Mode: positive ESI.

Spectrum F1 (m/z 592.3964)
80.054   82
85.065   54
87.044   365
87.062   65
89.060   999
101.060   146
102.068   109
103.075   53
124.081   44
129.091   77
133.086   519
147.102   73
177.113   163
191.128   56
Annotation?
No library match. Formula candidates: C32H54N3O7+ (83% of fragment height). Small ions: 147.102 C7H15O3+, 129.091 C7H13O2+, 103.075 C5H11O2+, 101.060 C5H9O2+, 89.060 C4H9O2+, 87.044 C4H7O2+, 85.065 C5H9O+. Possible markers: 89.060 (polyethylene glycol unit). RT = 533 s

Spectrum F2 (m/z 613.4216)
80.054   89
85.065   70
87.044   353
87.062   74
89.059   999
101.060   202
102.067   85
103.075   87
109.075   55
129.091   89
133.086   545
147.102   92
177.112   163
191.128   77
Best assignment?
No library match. Formula: undetermined. Small ions: 147.102 C7H15O3+, 129.091 C7H13O2+, 89.059 C4H9O2+, 87.044 C4H7O2+. Possible markers: 89.059 (polyethylene glycol unit). RT = 541 s

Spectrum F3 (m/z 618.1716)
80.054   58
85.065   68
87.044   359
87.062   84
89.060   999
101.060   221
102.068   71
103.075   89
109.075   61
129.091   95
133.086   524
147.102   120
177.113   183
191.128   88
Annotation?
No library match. Formula: undetermined. Small ions: 147.102 C7H15O3+, 129.091 C7H13O2+, 109.075 C6H9N2+, 103.075 C5H11O2+, 101.060 C5H9O2+, 89.060 C4H9O2+, 87.044 C4H7O2+, 85.065 C5H9O+. Possible markers: 89.060 (polyethylene glycol unit). RT = 554 s

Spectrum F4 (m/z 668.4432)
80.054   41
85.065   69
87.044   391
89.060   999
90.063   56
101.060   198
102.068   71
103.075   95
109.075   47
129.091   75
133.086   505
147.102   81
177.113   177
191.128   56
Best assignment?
Tentative composition C29H66NO15+. Another ion of the same compound would help confirm this. Confidence 0.82. RT = 560 s.
Peak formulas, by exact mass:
85.065 = C5H9O+
87.044 = C4H7O2+
89.060 = C4H9O2+
101.060 = C5H9O2+
103.075 = C5H11O2+
129.091 = C7H13O2+
147.102 = C7H15O3+
177.113 = C8H17O4+
191.128 = C9H19O4+

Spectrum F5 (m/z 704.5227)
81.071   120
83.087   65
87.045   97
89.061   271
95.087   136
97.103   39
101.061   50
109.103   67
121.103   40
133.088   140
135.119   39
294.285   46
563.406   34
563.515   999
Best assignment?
Ion C38H75NO8P+, likely [M+H]+ of C38H74NO8P; structure open. Class: Glycerophospholipids. Confidence 0.82. RT = 561 s.
Peak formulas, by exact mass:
563.515 = C33H72O4P+
Ranked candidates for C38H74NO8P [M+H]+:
CCCCCCCCCCCCCCCC(=O)OCC(COP(=O)(O)OCCN)OC(=O)CCCCCCCC1CC1CCCCCC 11%
CCCCCCCCCCCCCCCC(=O)OC(COC(=O)CCCCCCCC1CC1CCCCCC)COP(=O)(O)OCCN 5%
other 84%

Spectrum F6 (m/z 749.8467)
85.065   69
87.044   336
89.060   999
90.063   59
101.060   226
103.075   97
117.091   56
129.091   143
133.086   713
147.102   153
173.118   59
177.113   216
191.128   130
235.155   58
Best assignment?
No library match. Formula: undetermined. Small ions: 173.118 C9H17O3+, 147.102 C7H15O3+, 129.091 C7H13O2+, 117.091 C6H13O2+, 103.075 C5H11O2+, 101.060 C5H9O2+, 89.060 C4H9O2+, 87.044 C4H7O2+, 85.065 C5H9O+. Possible markers: 89.060 (polyethylene glycol unit). RT = 567 s

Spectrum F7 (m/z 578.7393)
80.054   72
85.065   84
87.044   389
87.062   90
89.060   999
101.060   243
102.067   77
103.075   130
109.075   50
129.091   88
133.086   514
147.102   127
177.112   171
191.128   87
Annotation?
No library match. Formula: undetermined. Small ions: 147.102 C7H15O3+, 129.091 C7H13O2+, 109.075 C6H9N2+, 103.075 C5H11O2+, 101.060 C5H9O2+, 89.060 C4H9O2+, 87.044 C4H7O2+. Possible markers: 89.060 (polyethylene glycol unit). RT = 568 s

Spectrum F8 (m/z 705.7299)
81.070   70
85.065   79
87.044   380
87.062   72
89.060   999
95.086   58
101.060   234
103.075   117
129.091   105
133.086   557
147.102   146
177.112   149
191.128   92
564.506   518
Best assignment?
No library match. Formula: undetermined. Small ions: 147.102 C7H15O3+, 129.091 C7H13O2+, 103.075 C5H11O2+, 101.060 C5H9O2+, 95.086 C7H11+, 89.060 C4H9O2+, 87.044 C4H7O2+, 81.070 C6H9+. Possible markers: 89.060 (polyethylene glycol unit). RT = 572 s

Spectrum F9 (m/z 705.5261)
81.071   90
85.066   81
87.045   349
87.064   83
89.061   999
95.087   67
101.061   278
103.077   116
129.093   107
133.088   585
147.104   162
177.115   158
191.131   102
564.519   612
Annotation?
Tentative composition C38H75NO8P+. The selected precursor is its M+1 isotope peak. RT = 573 s

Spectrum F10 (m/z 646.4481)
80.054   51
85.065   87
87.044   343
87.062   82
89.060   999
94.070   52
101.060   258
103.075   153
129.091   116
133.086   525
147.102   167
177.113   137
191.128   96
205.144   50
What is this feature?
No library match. Formula: undetermined. Small ions: 147.102 C7H15O3+, 129.091 C7H13O2+, 103.075 C5H11O2+, 101.060 C5H9O2+, 89.060 C4H9O2+, 87.044 C4H7O2+, 85.065 C5H9O+. Possible markers: 89.060 (polyethylene glycol unit). RT = 578 s

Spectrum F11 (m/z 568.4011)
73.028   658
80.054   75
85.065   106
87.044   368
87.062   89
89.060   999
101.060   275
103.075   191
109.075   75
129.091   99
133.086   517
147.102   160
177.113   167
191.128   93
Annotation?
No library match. Formula: undetermined. Small ions: 147.102 C7H15O3+, 129.091 C7H13O2+, 109.075 C6H9N2+, 103.075 C5H11O2+, 101.060 C5H9O2+, 89.060 C4H9O2+, 87.044 C4H7O2+, 73.028 C3H5O2+. Possible markers: 89.060 (polyethylene glycol unit). RT = 581 s

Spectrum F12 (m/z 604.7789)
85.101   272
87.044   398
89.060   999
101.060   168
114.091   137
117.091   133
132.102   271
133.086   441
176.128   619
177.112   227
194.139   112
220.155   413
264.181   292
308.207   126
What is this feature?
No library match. Formula: undetermined. Small ions: 132.102 C6H14NO2+, 117.091 C6H13O2+, 114.091 C6H12NO+, 101.060 C5H9O2+, 89.060 C4H9O2+, 87.044 C4H7O2+, 85.101 C6H13+. Possible markers: 89.060 (polyethylene glycol unit). RT = 582 s

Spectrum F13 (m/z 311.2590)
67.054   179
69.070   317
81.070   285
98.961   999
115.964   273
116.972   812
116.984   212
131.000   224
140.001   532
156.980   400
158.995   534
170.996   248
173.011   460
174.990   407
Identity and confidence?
Composition C19H35O3+; not identified further. A better scan would help confirm this. Some main peaks are unassigned, so the spectrum may be mixed. RT = 582 s

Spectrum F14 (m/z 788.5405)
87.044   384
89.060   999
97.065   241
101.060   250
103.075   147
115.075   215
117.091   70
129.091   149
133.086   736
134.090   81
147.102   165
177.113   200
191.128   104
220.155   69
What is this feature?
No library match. Formula: undetermined. Small ions: 147.102 C7H15O3+, 129.091 C7H13O2+, 117.091 C6H13O2+, 115.075 C6H11O2+, 103.075 C5H11O2+, 101.060 C5H9O2+, 97.065 C6H9O+, 89.060 C4H9O2+, 87.044 C4H7O2+. Possible markers: 89.060 (polyethylene glycol unit). RT = 583 s

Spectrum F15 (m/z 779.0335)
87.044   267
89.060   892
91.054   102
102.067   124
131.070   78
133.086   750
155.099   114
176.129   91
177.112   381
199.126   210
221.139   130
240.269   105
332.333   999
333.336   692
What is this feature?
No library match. Formula: undetermined. Small ions: 131.070 C6H11O3+, 91.054 C7H7+, 89.060 C4H9O2+, 87.044 C4H7O2+. Possible markers: 89.060 (polyethylene glycol unit). RT = 583 s

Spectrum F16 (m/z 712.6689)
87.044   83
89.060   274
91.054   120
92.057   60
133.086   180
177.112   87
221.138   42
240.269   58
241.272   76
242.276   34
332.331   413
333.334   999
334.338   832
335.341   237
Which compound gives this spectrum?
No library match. Formula: undetermined. Small ions: 91.054 C7H7+, 89.060 C4H9O2+, 87.044 C4H7O2+. Possible markers: 89.060 (polyethylene glycol unit). RT = 584 s

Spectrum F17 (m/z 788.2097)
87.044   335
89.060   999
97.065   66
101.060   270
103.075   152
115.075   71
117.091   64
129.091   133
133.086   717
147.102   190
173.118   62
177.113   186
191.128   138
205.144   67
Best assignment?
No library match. Formula: undetermined. Small ions: 173.118 C9H17O3+, 147.102 C7H15O3+, 129.091 C7H13O2+, 117.091 C6H13O2+, 115.075 C6H11O2+, 103.075 C5H11O2+, 101.060 C5H9O2+, 97.065 C6H9O+, 89.060 C4H9O2+, 87.044 C4H7O2+. Possible markers: 89.060 (polyethylene glycol unit). RT = 584 s

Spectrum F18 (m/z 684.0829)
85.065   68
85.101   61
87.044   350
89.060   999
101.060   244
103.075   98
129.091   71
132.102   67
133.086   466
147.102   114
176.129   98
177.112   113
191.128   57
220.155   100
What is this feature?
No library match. Formula candidates: C30H22NO18+ (87% of fragment height). Assuming C30H22NO18+: fragments: 101.060 C5H9O2+, 89.060 C4H9O2+, 87.044 C4H7O2+, 85.065 C5H9O+. RT = 585 s

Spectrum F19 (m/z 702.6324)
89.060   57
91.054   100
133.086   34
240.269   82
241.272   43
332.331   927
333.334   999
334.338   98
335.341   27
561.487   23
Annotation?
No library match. Formula: undetermined. Small ions: 91.054 C7H7+, 89.060 C4H9O2+. RT = 585 s

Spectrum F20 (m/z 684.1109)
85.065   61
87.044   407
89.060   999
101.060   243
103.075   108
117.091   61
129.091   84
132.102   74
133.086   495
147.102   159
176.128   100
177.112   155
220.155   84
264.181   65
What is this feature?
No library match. Formula candidates: C20H30NO25+ (91% of fragment height). Assuming C20H30NO25+: main product ions: 264.181 C12H26NO5+, 220.155 C10H22NO4+, 177.112 C8H17O4+, 176.128 C8H18NO3+, 147.102 C7H15O3+, 132.102 C6H14NO2+, 129.091 C7H13O2+, 117.091 C6H13O2+, 103.075 C5H11O2+, 101.060 C5H9O2+, 89.060 C4H9O2+, 87.044 C4H7O2+, 85.065 C5H9O+. RT = 585 s

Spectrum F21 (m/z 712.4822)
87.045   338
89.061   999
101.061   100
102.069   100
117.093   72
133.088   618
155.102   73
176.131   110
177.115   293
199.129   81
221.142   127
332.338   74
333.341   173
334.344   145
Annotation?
Tentative composition C33H71NNaO13+. Another ion of the same compound would help confirm this. RT = 585 s

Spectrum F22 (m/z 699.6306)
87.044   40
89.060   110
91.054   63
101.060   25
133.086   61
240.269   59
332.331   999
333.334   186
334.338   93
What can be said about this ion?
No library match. Formula: undetermined. Small ions: 91.054 C7H7+, 89.060 C4H9O2+. RT = 585 s

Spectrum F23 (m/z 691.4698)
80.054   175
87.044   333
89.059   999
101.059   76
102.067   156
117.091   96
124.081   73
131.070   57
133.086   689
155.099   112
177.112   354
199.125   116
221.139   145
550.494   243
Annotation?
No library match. Formula: undetermined. Small ions: 89.059 C4H9O2+, 87.044 C4H7O2+. Possible markers: 89.059 (polyethylene glycol unit). RT = 588 s

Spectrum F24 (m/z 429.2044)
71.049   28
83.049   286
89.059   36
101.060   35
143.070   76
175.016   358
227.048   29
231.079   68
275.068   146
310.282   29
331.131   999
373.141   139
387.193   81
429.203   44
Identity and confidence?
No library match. Formula candidates: C21H34O7P+ (87% of fragment height); C26H30NaO4+ (87% of fragment height). The first would be C21H33O7P as [M+H]+. Assuming C21H34O7P+: peaks explained: 387.193 C19H32O6P+, 373.141 C17H26O7P+, 331.131 C15H24O6P+, 275.068 C11H16O6P+, 231.079 C10H16O4P+, 175.016 C6H8O4P+, 143.070 C7H11O3+, 83.049 C5H7O+. Neutral losses: C4H8 to 373.141. RT = 590 s

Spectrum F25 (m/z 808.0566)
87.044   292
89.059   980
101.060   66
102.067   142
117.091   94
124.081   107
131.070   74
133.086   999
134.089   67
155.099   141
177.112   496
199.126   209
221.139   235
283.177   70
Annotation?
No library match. Formula: undetermined. Small ions: 131.070 C6H11O3+, 89.059 C4H9O2+, 87.044 C4H7O2+. Possible markers: 89.059 (polyethylene glycol unit). RT = 594 s

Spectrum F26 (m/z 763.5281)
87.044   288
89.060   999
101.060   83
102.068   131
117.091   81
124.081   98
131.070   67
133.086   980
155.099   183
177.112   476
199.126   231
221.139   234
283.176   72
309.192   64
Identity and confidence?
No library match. Formula: undetermined. Small ions: 131.070 C6H11O3+, 117.091 C6H13O2+, 101.060 C5H9O2+, 89.060 C4H9O2+, 87.044 C4H7O2+. Possible markers: 89.060 (polyethylene glycol unit). RT = 595 s

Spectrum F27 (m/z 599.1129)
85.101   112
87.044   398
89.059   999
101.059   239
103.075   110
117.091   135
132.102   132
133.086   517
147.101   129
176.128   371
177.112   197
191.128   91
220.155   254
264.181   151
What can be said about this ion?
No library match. Formula: undetermined. Small ions: 89.059 C4H9O2+, 87.044 C4H7O2+, 85.101 C6H13+. Possible markers: 89.059 (polyethylene glycol unit). RT = 595 s

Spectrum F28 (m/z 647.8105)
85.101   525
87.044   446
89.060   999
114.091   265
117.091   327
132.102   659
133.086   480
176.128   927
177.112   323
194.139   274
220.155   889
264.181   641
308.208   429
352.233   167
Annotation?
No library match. Formula: undetermined. Small ions: 132.102 C6H14NO2+, 117.091 C6H13O2+, 114.091 C6H12NO+, 89.060 C4H9O2+, 87.044 C4H7O2+, 85.101 C6H13+. Possible markers: 89.060 (polyethylene glycol unit). RT = 596 s

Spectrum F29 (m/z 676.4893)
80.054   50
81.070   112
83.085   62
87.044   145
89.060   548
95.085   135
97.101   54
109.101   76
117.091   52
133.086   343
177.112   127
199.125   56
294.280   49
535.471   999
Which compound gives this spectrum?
Tentative composition C32H70NO13+. Confidence 0.58. RT = 597 s.
Peak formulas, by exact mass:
81.070 = C6H9+
83.085 = C6H11+
87.044 = C4H7O2+
89.060 = C4H9O2+
95.085 = C7H11+
97.101 = C7H13+
109.101 = C8H13+
117.091 = C6H13O2+
177.112 = C8H17O4+
294.280 = C19H36NO+

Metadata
Species: Escherichia coli
Mass spectrometer: Orbitrap ID-X
Study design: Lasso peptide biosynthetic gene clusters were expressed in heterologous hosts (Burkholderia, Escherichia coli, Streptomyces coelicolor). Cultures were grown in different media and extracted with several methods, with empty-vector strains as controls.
Method: Orbitrap ID-X LC-MS/MS
Extract: XAD resin
Dataset: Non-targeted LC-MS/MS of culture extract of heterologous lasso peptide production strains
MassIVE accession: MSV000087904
